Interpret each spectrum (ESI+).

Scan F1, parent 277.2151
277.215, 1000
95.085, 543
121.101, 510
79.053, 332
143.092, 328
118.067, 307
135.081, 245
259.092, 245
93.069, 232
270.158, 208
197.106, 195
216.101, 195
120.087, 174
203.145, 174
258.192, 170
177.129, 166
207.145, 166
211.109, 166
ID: Ion formula C18H29O2+; adduct and structure open. This scan alone may not settle the call. Much of the strong signal is not assigned to this ion. It comes off at 3.4 min.

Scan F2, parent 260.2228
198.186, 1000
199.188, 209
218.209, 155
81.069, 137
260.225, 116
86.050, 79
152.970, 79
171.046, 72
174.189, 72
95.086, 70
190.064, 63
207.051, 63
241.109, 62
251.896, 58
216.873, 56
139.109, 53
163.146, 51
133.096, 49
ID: Ion formula probably C14H30NO3+. This scan alone may not settle the call. It comes off at 3.5 min.

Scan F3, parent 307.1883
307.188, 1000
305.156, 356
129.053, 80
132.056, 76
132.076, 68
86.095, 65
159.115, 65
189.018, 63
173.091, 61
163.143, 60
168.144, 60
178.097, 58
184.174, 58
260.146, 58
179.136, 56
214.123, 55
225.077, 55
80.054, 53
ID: Small ions: 163.143 C7H19N2O2+. No confident formula. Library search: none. It comes off at 3.7 min.

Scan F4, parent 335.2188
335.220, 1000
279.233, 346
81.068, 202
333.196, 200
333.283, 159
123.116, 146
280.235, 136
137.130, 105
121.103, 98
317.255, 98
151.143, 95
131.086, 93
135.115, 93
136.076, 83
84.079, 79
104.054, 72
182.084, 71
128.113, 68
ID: Small ions: 123.116 C9H15+. No confident formula. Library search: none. It comes off at 3.6 min.

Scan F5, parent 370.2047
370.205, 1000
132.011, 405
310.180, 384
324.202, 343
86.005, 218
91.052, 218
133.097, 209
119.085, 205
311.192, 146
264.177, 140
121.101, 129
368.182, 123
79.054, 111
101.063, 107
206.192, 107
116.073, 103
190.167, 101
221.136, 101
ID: Small ions: 133.097 C5H13N2O2+, 121.101 C9H13+, 119.085 C9H11+, 79.054 C6H7+. No confident formula. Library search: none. It comes off at 3.6 min.

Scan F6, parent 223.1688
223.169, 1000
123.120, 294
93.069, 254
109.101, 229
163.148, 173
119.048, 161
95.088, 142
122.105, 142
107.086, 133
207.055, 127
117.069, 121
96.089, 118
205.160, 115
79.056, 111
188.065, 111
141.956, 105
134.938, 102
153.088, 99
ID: Ion formula C14H23O2+; adduct and structure open. It comes off at 3.5 min.

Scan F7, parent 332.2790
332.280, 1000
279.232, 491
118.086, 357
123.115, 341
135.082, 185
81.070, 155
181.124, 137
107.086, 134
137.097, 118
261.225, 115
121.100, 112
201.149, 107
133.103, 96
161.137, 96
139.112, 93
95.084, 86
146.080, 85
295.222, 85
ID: Ion formula probably C18H38NO4+. This scan alone may not settle the call. It comes off at 3.6 min.

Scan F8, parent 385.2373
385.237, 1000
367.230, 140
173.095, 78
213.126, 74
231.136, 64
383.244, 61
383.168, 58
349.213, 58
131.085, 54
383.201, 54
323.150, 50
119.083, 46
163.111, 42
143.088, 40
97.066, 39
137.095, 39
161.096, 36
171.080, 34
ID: Ion C24H33O4+, likely [M+H]+ of C24H32O4; structure open. It comes off at 3.6 min.

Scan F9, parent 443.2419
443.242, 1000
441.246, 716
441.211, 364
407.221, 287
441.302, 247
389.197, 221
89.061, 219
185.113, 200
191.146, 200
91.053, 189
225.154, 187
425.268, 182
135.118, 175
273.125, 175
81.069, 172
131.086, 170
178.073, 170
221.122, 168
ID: Small ions: 91.053 C7H7+. Often a marker: 91.053 (benzyl or tropylium); isomers are possible. No confident formula. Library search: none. It comes off at 3.5 min.

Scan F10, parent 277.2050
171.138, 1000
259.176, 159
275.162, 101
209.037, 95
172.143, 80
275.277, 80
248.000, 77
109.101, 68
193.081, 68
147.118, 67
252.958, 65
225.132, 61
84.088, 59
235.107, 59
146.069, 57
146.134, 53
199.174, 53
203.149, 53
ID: No confident formula. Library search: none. It comes off at 3.7 min.

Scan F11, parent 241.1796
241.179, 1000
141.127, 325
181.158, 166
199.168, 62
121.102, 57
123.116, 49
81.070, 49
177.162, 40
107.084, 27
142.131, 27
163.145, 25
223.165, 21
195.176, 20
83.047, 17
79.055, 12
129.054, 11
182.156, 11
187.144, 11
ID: Ion C14H25O3+, likely [M+H]+ of C14H24O3; structure open. Estimated probability 0.85. It comes off at 3.8 min.
Structure candidates for C14H24O3 [M+H]+, most likely first: CCCCCCCCC(=O)CC1CCC(=O)O1 (in silico) (0.19); none of these (0.81)
Peak formulas, by exact mass: 241.179 precursor; 199.168 C12H23O2+; 181.158 C12H21O+; 141.127 C9H17O+; 123.116 C9H15+; 107.084 C8H11+; 81.070 C6H9+

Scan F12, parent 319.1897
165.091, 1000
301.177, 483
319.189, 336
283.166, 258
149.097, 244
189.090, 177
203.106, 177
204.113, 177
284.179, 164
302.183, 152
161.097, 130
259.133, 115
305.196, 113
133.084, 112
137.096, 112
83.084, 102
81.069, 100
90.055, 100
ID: Ion formula C19H27O4+; adduct and structure open. It comes off at 3.5 min.

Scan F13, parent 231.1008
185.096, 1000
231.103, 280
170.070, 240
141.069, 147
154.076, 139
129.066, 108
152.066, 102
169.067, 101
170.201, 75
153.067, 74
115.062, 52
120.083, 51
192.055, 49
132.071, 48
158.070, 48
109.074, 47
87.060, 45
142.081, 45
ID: Ion formula probably C14H15O3+. The call may need more than this one scan. Estimated probability 0.83. It comes off at 3.5 min.
Peak formulas, by exact mass: 231.103 precursor; 185.096 C13H13O+; 154.076 C12H10+•; 141.069 C11H9+

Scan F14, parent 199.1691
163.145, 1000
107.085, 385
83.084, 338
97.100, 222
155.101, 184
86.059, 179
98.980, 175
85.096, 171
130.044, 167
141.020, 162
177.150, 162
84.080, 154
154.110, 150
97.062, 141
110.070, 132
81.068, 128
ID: Mass differences fit C2H7N to 154.110. Small ions: 97.100 C7H13+. No confident formula. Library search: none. It comes off at 3.5 min.

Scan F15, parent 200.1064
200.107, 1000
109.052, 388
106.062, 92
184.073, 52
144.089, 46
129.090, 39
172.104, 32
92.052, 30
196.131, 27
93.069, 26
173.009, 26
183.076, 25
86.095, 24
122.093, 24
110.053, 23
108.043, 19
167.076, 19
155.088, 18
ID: Ion C13H14NO+, likely [M+H]+ of C13H13NO; structure open. Estimated probability 0.74. It comes off at 3.5 min.
Peak formulas, by exact mass: 200.107 precursor; 109.052 C6H7NO+•; 108.043 C6H6NO+; 93.069 C7H9+

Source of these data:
Source: Homo sapiens
MS platform: maXis
Sample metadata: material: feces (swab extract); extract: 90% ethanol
Dataset: AMG 500 09202016
MassIVE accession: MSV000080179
